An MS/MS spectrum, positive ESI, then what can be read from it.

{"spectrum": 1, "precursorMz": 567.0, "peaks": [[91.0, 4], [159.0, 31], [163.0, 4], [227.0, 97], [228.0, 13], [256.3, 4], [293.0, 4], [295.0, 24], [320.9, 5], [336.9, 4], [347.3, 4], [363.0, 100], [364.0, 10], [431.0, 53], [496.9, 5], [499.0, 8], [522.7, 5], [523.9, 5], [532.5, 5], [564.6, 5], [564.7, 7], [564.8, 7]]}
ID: Reads as inorganic or metal-containing ion. A better scan would help confirm this. RT = 11.8 min

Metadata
Organism: Cyanobacteria
Acquired on: maXis
Preparation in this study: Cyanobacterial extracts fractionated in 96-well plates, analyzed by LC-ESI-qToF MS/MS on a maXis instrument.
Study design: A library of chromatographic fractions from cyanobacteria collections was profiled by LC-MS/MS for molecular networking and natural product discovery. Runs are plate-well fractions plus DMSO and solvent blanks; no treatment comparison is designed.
This injection: method: LC-ESI-qToF MS/MS, maXis
Data set: Cyanobacteria
